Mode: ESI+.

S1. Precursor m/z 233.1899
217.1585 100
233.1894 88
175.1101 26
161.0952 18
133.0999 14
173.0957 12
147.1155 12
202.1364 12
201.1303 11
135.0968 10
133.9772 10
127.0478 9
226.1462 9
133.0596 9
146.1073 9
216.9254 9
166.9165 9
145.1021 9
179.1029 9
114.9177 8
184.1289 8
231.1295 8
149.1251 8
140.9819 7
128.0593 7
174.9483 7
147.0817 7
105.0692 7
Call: Ion formula probably C16H25O+. Estimated probability 0.85. Observed at 8.0 min.
Peaks:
  105.0692 C8H9+
  133.0999 C10H13+
  145.1021 C11H13+ loss of C5H12O
  147.1155 C11H15+ loss of C5H10O
  161.0952 C11H13O+ loss of C5H12
  175.1101 C12H15O+ loss of C4H10
  217.1585 C15H21O+ loss of CH4
  233.1894 C16H25O+ (precursor)

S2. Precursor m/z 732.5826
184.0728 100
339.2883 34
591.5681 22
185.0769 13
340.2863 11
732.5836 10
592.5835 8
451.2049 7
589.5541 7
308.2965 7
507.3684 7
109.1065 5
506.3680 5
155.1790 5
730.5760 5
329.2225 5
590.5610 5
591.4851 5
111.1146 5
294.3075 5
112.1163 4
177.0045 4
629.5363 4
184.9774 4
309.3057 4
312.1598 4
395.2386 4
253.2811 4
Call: Ion formula probably C41H83NO7P+. This scan alone may not settle the call. Estimated probability 0.71. Observed at 12.5 min.
Peaks:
  155.1790 C11H23+
  308.2965 C20H38NO+
  329.2225 C18H34O3P+
  339.2883 C21H39O3+
  340.2863 C20H38NO3+
  589.5541 C39H73O3+
  590.5610 C35H77NO3P+
  591.5681 C39H75O3+
  732.5836 C41H83NO7P+ (precursor)

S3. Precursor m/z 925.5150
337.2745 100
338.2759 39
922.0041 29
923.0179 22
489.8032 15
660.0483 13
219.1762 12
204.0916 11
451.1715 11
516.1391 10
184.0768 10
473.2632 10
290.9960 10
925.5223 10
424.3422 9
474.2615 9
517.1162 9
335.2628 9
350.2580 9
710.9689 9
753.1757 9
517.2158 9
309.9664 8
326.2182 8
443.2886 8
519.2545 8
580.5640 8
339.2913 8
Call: [M+H]+ of C45H82O15P2; a weak lead is CCCCCC=CCC=CCCCCCCCC(=O)OCC(O)COP(=O)(O)OCC(O)COP(=O)(O)OCC(O)COC(=O)CCCCCCCC=CCC=CCCCCC or something close to it. Estimated probability 0.58. Observed at 9.5 min.
Structure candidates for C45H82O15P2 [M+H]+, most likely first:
  34% CCCCCC=CCC=CCCCCCCCC(=O)OCC(O)COP(=O)(O)OCC(O)COP(=O)(O)OCC(O)COC(=O)CCCCCCCC=CCC=CCCCCC
  5% DLCL 36:4, CCCCCC=CC=CCCCCCCCCC(=O)OCC(O)COP(=O)(O)OCC(O)COP(=O)(O)OCC(O)COC(=O)CCCCCCCCC=CC=CCCCCC
  4% CCC=CCC=CCC=CCCCCCCCC(=O)OCC(O)COP(=O)(O)OCC(O)COP(=O)(O)OCC(O)COC(=O)CCCCCCCC=CCCCCCCCC
  3% CCC=CC=CC=CCCCCCCCCCC(=O)OCC(O)COP(=O)(O)OCC(O)COP(=O)(O)OCC(O)COC(=O)CCCCCCCCCC=CCCCCCC
  3% CCCCCC=CCC=CCC=CCCCCC(=O)OCC(O)COP(=O)(O)OCC(O)COP(=O)(O)OCC(O)COC(=O)CCCCCCCC=CCCCCCCCC
  51% not listed
Peaks:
  519.2545 C21H44O12P+
  925.5223 C45H83O15P2+ (precursor)

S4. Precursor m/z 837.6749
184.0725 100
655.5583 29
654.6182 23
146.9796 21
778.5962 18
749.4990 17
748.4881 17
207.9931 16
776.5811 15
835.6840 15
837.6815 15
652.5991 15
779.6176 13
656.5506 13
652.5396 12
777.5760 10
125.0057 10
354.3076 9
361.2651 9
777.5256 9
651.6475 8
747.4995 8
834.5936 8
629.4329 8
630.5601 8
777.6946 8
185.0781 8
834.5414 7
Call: Precursor loses C3H9N to 778.5962. No confident formula. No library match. Observed at 11.8 min.

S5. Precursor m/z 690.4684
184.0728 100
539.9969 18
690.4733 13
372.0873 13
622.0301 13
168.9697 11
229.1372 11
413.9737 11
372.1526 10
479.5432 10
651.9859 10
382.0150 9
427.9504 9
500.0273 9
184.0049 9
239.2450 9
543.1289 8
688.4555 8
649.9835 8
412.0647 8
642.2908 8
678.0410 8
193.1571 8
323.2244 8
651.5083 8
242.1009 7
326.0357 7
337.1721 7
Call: Probably PS 30:0, C36H70NO10P, as [M+H-H2O]+. Estimated probability 0.75. Observed at 9.0 min.
Peaks:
  193.1571 C13H21O+
  242.1009 C11H16NO5+
  690.4733 C36H69NO9P+ (precursor)

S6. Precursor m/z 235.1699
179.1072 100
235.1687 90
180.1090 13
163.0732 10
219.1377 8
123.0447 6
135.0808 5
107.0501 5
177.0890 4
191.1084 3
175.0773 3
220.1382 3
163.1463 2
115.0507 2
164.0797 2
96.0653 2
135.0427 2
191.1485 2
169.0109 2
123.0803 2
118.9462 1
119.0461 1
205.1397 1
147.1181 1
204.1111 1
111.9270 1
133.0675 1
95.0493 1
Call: [M+H]+ of C15H22O2, probably 3,5-Ditert-butyl-4-hydroxybenzaldehyde, CC(C)(C)c1cc(C=O)cc(C(C)(C)C)c1O. Estimated probability 0.86. Observed at 7.1 min.
Structure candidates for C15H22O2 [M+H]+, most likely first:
  86% 3,5-Ditert-butyl-4-hydroxybenzaldehyde, CC(C)(C)c1cc(C=O)cc(C(C)(C)C)c1O
  5% 3,5-Di-tert-butylsalicylaldehyde, CC(C)(C)c1cc(C=O)c(O)c(C(C)(C)C)c1
  9% not listed
Peaks:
  107.0501 C7H7O+
  123.0447 C7H7O2+
  135.0808 C9H11O+
  177.0890 C11H13O2+ (piece *c1cc(C=O)cc(C(C)(C)C)c1O)
  179.1072 C11H15O2+ (piece *c1cc(C=O)cc(C(C)(C)C)c1O)
  219.1377 C14H19O2+ loss of CH4
  235.1687 C15H23O2+ (precursor)

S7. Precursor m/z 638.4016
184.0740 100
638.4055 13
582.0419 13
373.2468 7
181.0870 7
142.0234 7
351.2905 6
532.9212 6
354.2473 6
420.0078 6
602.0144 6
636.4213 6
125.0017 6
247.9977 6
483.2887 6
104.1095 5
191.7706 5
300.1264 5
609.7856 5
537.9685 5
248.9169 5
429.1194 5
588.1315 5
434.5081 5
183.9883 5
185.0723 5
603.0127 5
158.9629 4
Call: Tentatively the lipid PC 23:1;O2 (C31H60NO10P, [M+H]+). This scan alone may not settle the call. Estimated probability 0.77. Observed at 8.0 min.
Peaks:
  351.2905 C22H39O3+
  354.2473 C16H36NO7+
  373.2468 C20H38O4P+
  638.4055 C31H61NO10P+ (precursor)

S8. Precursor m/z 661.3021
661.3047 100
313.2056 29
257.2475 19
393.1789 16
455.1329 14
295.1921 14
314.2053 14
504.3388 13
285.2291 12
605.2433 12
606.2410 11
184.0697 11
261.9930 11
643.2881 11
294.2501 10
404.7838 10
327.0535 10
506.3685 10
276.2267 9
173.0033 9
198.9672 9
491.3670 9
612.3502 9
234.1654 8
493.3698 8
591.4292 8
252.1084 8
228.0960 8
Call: Precursor loses H2O to 643.2881, C4H8 to 605.2433. No confident formula. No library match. Observed at 9.8 min.

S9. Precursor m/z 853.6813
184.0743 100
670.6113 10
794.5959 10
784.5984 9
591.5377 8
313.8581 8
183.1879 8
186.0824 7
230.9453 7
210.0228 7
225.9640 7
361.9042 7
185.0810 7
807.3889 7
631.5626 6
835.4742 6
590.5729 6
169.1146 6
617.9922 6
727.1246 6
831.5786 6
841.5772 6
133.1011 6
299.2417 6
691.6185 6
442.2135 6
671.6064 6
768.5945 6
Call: Fragments with one fitting formula: 133.1011 C10H13+. No confident formula. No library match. Observed at 12.3 min.

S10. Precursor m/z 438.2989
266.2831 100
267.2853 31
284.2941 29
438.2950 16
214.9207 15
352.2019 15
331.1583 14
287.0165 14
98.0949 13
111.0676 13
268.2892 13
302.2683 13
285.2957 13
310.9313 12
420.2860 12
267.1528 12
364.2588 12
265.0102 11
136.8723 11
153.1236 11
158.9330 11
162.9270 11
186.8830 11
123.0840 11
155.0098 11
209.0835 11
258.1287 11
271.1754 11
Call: Ion formula C21H45NO6P+; adduct and structure open. This scan alone may not settle the call. Observed at 7.1 min.

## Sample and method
Species: Homo sapiens
Mass spectrometer: maXis
Study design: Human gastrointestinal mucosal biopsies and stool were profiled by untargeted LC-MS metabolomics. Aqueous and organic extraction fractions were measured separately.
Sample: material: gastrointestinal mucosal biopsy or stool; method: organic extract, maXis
Project: Human dataset
Tags: Human, Gastrointestinal tract
Accession: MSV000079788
